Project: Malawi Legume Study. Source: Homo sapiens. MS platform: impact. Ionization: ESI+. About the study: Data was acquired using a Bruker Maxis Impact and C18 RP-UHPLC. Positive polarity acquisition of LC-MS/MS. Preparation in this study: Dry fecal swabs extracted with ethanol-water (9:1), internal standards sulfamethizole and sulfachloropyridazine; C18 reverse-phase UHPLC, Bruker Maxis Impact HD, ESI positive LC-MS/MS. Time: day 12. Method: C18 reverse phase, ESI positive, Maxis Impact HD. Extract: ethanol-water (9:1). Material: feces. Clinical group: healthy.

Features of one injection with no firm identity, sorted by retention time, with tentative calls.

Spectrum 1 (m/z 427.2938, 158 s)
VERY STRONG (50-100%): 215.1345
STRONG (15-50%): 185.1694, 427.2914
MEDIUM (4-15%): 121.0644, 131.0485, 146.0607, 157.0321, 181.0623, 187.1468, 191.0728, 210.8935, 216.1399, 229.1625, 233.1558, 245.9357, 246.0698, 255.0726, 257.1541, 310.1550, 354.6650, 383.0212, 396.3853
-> Tentative composition C21H39N4O5+. A better scan would help confirm this. Some main peaks are unassigned, so the spectrum may be mixed.

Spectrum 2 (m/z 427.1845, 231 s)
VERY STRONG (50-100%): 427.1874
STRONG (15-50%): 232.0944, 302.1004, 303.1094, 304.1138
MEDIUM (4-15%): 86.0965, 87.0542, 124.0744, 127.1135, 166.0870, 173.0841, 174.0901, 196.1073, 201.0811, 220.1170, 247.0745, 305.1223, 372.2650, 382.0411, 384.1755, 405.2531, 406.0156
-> Low-mass fragments fit 86.0965 C5H12N+. Commonly read as 86.0965 (leucine or isoleucine immonium), though other structures fit.

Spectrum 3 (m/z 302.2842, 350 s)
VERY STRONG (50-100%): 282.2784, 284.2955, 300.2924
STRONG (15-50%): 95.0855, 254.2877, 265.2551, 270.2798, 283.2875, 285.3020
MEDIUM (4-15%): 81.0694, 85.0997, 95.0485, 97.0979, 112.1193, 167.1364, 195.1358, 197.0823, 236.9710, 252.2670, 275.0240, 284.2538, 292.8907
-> Mass differences fit HF to 282.2784. Low-mass fragments fit 95.0855 C7H11+, 81.0694 C6H9+.

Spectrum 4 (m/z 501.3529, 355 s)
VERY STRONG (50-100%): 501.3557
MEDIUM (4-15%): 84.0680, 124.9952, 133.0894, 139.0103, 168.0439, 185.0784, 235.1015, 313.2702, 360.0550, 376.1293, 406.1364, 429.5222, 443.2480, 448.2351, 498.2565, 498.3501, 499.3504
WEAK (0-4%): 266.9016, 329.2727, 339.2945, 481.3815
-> Unknown.

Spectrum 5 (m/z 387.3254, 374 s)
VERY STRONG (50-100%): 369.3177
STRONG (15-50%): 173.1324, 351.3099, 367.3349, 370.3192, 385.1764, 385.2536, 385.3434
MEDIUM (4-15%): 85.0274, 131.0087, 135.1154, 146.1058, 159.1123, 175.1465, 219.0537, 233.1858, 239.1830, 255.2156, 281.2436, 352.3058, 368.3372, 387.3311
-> Tentative composition C26H43O2+.
